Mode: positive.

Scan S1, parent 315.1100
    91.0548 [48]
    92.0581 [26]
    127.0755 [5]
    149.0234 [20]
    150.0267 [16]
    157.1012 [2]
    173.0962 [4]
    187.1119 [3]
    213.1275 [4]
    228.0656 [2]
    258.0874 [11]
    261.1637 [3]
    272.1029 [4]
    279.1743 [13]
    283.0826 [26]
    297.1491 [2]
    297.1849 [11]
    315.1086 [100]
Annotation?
By mass alone: 91.0548 C7H7+. Tentative formulas, best first: C15H15N4O4+ (68% of fragment height). Observed at 1652 s.

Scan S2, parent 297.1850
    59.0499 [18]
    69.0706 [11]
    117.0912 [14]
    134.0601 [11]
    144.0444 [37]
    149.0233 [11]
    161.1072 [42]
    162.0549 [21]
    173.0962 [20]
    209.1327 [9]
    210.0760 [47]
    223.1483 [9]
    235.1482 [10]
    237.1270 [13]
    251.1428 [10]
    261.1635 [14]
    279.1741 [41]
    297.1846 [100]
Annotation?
Precursor loses H2O to 279.1741, 2 H2O to 261.1635, C2H6O to 251.1428. Ion formula probably C20H25O2+. Confidence 0.82. Observed at 1654 s.

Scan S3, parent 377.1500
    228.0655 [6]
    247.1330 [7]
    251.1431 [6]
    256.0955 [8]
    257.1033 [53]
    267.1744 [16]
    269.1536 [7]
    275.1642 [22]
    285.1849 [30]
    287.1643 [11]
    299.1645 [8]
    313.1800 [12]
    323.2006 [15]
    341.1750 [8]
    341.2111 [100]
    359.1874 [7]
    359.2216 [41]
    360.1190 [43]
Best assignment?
Reads as calcium adduct ion (CaC16H28NO5Na+). Confidence 0.52. Observed at 1651 s.

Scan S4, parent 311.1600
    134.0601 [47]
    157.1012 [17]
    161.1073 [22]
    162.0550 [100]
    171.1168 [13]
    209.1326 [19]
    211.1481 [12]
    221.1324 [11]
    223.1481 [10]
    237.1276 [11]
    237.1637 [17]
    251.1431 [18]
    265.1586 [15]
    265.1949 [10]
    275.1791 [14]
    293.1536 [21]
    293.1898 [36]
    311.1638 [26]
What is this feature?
Ion formula probably C15H23N2O5+. Confidence 0.65. Observed at 1655 s.

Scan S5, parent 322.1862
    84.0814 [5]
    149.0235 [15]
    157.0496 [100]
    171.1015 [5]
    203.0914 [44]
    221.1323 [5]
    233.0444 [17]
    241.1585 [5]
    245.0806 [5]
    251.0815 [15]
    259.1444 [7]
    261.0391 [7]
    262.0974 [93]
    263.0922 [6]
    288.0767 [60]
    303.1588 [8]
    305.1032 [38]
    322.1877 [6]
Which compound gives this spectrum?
Ion formula C14H28NO7+; adduct and structure open. A better scan would help confirm this. Much of the strong signal is not assigned to this ion. Observed at 1648 s.

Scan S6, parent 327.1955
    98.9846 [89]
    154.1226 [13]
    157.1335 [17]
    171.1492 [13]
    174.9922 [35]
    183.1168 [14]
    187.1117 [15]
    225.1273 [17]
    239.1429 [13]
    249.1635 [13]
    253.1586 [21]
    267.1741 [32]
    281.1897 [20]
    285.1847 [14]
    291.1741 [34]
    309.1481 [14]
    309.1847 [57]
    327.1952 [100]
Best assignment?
Precursor loses H2O to 309.1847, 2 H2O to 291.1741, CH2O2 to 281.1897, C2H4O2 to 267.1741. Ion formula probably C21H27O3+. Confidence 0.84. Observed at 1650 s.

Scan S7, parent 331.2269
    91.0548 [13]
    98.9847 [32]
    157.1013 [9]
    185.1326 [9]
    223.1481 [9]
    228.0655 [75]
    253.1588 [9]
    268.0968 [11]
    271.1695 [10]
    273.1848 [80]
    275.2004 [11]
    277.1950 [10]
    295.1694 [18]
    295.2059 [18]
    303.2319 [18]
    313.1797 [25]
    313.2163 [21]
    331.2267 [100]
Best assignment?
Precursor loses H2O to 313.2163, CO to 303.2319, 2 H2O to 295.2059, 3 H2O to 277.1950. Likely formula C21H30O3 ([M+H]+, ion C21H31O3+). Confidence 0.76. Observed at 1650 s.
Candidates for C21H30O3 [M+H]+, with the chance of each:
- 11% Bezisterim, C#CC1(O)CCC2C3C(O)C=C4CC(O)CCC4(C)C3CCC21C
- 89% something else

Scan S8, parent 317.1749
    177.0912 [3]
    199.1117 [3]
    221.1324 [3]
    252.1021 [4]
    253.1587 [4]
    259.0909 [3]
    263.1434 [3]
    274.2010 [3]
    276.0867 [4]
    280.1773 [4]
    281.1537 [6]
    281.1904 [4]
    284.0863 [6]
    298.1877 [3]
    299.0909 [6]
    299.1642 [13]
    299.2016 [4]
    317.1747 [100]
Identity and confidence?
Precursor loses H2O to 299.1642, 2 H2O to 281.1537, 3 H2O to 263.1434, CH2O2 + H2O to 253.1587. Likely formula C19H24O4 ([M+H]+, ion C19H25O4+). Observed at 1653 s.

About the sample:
Organism: Aspergillus nidulans
Instrument: Q Exactive
Preparation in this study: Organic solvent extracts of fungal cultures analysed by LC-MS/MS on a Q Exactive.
Extract: organic solvent extract
Strain: FGSC A4
Genotype: wild type
Title: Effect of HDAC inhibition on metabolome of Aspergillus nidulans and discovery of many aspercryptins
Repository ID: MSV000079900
